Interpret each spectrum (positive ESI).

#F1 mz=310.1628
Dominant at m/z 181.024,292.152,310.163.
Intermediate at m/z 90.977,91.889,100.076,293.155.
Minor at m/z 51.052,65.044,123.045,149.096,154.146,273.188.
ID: Composition C14H25NNaO5+; not identified further. This ion alone may not settle the call. RT = 174 s

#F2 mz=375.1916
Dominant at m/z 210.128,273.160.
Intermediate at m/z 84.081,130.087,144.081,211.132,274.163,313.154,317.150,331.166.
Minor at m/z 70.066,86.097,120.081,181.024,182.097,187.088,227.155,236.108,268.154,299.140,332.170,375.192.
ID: Ion formula probably C20H27N2O5+. RT = 175 s.
Assigned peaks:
- 70.066: C4H8N+
- 84.081: C5H10N+
- 86.097: C5H12N+
- 120.081: C8H10N+
- 130.087: C6H12NO2+
- 144.081: C10H10N+
- 181.024: C7H5N2O4+ (C13H22O lost)
- 182.097: C13H12N+ (C7H15NO5 lost)
- 187.088: C11H11N2O+ (C9H16O4 lost)
- 210.128: C15H16N+ (C5H11NO5 lost)
- 227.155: C15H19N2+ (C5H8O5 lost)
- 273.160: C16H21N2O2+ (C4H6O3 lost)
- 299.140: C17H19N2O3+ (C3H8O2 lost)
- 317.150: C17H21N2O4+ (C3H6O lost)
- 331.166: C18H23N2O4+ (C2H4O lost)
- 375.192: C20H27N2O5+ precursor

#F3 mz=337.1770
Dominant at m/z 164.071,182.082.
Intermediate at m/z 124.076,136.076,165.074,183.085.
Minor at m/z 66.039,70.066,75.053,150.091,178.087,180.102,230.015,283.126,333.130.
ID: C17H25N2O5+; most likely C17H24N2O5 as [M+H]+. No structure assigned. A better scan would help confirm this. RT = 176 s.
Assigned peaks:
- 70.066: C4H8N+
- 124.076: C7H10NO+
- 136.076: C8H10NO+
- 164.071: C9H10NO2+ (C8H15NO3 lost)
- 178.087: C10H12NO2+ (C7H13NO3 lost)
- 180.102: C10H14NO2+ (C7H11NO3 lost)
- 182.082: C9H12NO3+ (C8H13NO2 lost)

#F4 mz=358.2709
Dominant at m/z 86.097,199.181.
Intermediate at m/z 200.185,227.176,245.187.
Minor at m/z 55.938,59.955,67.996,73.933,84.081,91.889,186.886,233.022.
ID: C18H36N3O4+; most likely C18H35N3O4 as [M+H]+. No structure assigned. RT = 177 s.
Chance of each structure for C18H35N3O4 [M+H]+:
- Leu-leu-leu, CC(C)CC(N)C(=O)NC(CC(C)C)C(=O)NC(CC(C)C)C(=O)O (15%)
- Ile-Ile-Ile, CCC(C)C(N)C(=O)NC(C(=O)NC(C(=O)O)C(C)CC)C(C)CC (4%)
- other (81%)
Assigned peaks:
- 84.081: C5H10N+
- 86.097: C5H12N+
- 199.181: C11H23N2O+ (C7H13NO3 lost)
- 227.176: C12H23N2O2+ (C6H13NO2 lost)
- 245.187: C12H25N2O3+ (C6H11NO lost)

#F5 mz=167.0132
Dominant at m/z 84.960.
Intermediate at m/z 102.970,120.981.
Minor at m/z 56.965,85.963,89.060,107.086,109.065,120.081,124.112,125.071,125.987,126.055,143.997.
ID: Likely inorganic or metal-containing ion. RT = 178 s

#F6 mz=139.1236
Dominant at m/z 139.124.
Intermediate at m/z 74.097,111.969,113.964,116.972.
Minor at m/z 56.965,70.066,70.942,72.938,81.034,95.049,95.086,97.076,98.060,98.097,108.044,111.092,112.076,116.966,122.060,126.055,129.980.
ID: Ion formula probably C8H15N2+. A better scan would help confirm this. RT = 178 s

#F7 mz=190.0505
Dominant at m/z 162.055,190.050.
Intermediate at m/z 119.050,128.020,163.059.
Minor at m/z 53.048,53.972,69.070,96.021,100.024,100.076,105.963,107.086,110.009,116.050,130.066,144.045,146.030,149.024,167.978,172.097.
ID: Tentatively Kynurenic acid, O=C(O)c1cc(=O)c2ccccc2[nH]1 or a related isomer (C10H7NO3, [M+H]+). Class: Quinolines and derivatives. RT = 178 s.
Chance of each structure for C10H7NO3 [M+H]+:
- Kynurenic acid, O=C(O)c1cc(=O)c2ccccc2[nH]1 (26%)
- 8-hydroxy-2-quinolinecarboxylic acid, O=C(O)c1ccc2cccc(O)c2n1 (5%)
- other (69%)
Assigned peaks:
- 116.050: C8H6N+ (C2H2O3 lost)
- 119.050: C8H7O+ (C2HNO2 lost)
- 144.045: C9H6NO+ (CH2O2 lost)
- 149.024: C8H5O3+ (C2H3N lost)
- 162.055: C9H8NO2+ (CO lost)
- 190.050: C10H8NO3+ precursor

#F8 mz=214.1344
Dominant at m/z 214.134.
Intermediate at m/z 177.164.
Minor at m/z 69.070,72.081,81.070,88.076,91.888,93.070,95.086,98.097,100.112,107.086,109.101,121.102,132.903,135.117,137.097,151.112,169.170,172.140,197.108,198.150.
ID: Ion formula probably C13H16N3+. This spectrum alone may not be enough to confirm it. RT = 180 s

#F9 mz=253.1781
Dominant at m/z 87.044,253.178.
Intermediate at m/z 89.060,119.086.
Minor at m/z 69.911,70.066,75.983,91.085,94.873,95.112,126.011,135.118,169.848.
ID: Small ions: 119.086 C9H11+, 89.060 C4H9O2+, 87.044 C4H7O2+. Commonly read as 89.060 (polyethylene glycol unit), though other structures fit. No confident formula. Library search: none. RT = 181 s

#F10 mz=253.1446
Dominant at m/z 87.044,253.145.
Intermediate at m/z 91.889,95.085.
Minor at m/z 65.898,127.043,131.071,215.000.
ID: Composition C14H21O4+; not identified further. A better scan would help confirm this. RT = 182 s.
Assigned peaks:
- 87.044: C4H7O2+ (C10H14O2 lost)
- 95.085: C7H11+ (C7H10O4 lost)
- 131.071: C6H11O3+ (C8H10O lost)
- 253.145: C14H21O4+ precursor

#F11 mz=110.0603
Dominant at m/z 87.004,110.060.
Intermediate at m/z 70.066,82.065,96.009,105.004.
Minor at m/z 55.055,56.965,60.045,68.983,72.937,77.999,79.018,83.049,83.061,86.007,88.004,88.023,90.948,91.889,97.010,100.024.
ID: Ion formula probably C6H8NO+. May be an in-source fragment. Some main peaks are unassigned, so the spectrum may be mixed. RT = 184 s

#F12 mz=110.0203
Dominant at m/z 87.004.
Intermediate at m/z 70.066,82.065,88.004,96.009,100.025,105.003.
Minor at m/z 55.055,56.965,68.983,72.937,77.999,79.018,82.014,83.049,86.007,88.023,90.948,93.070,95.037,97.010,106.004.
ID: Likely magnesium adduct ion: MgC2H4N3O+. RT = 184 s

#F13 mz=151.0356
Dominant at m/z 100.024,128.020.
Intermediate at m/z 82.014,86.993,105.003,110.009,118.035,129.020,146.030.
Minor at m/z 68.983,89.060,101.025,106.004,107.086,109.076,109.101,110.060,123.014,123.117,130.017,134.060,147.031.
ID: Likely magnesium adduct ion: MgC5H7N2O2+. RT = 185 s

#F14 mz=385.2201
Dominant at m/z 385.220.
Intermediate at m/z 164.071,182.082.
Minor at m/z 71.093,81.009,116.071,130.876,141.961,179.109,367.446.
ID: Composition C18H34NaO7+; not identified further. This ion alone may not settle the call. RT = 185 s

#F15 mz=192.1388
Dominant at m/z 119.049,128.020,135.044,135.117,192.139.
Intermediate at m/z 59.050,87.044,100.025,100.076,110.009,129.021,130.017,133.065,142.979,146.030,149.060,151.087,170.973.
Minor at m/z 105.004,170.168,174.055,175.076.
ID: Ion formula probably C12H18NO+. RT = 188 s

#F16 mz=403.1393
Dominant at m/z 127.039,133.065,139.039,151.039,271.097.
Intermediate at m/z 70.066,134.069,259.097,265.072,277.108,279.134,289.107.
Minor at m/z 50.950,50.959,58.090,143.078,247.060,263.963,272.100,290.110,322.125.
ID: Ion formula probably C21H23O8+. RT = 188 s.
Assigned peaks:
- 127.039: C6H7O3+
- 133.065: C9H9O+
- 139.039: C7H7O3+
- 151.039: C8H7O3+
- 247.060: C13H11O5+ (C8H12O3 lost)
- 259.097: C15H15O4+ (C6H8O4 lost)
- 265.072: C13H13O6+ (C8H10O2 lost)
- 271.097: C16H15O4+ (C5H8O4 lost)
- 277.108: C15H17O5+ (C6H6O3 lost)
- 289.107: C16H17O5+ (C5H6O3 lost)

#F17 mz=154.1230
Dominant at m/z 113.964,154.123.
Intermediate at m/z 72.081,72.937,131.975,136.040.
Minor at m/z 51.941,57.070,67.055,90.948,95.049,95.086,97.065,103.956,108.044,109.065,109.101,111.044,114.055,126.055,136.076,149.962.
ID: Ion formula probably C9H16NO+. A better scan would help confirm this. RT = 188 s

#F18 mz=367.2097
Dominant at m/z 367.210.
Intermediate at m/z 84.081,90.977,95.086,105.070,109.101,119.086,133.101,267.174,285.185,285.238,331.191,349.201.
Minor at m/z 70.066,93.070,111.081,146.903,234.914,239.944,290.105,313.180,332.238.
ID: Small ions: 133.101 C10H13+, 119.086 C9H11+, 111.081 C7H11O+, 109.101 C8H13+, 105.070 C8H9+, 95.086 C7H11+, 93.070 C7H9+, 84.081 C5H10N+, 70.066 C4H8N+. Commonly read as 84.081 (lysine or pipecolate immonium), 70.066 (proline immonium), though other structures fit. No confident formula. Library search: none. RT = 189 s

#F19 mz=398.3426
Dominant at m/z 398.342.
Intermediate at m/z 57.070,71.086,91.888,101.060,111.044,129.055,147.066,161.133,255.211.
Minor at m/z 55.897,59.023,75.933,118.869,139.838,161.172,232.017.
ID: Ion formula probably C27H44NO+. RT = 189 s

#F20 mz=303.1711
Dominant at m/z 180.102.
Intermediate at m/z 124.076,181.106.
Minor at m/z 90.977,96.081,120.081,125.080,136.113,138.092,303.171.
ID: Ion formula probably C17H23N2O3+. RT = 191 s.
Assigned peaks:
- 124.076: C7H10NO+ (C10H13NO2 lost)
- 180.102: C10H14NO2+ (C7H9NO lost)
- 303.171: C17H23N2O3+ precursor

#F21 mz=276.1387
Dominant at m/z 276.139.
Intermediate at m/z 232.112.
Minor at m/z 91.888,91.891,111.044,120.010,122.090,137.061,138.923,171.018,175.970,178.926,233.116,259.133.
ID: Ion formula probably C19H18NO+. A better scan would help confirm this. RT = 192 s.
Assigned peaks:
- 232.112: C17H14N+ (C2H4O lost)
- 276.139: C19H18NO+ precursor

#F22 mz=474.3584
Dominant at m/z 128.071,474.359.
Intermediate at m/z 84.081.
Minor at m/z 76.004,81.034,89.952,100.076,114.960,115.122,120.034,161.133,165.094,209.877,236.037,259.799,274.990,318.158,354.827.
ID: Ion formula probably C29H48NO4+. RT = 193 s.
Assigned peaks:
- 81.034: C5H5O+
- 84.081: C5H10N+
- 100.076: C5H10NO+
- 128.071: C6H10NO2+
- 161.133: C12H17+
- 474.359: C29H48NO4+ precursor

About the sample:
Source: Homo sapiens
Acquired on: Q Exactive
Preparation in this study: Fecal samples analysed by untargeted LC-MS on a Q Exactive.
Material: feces
Clinical group: inflammatory bowel disease
Dataset: IBD Stool Samples Metabolomics
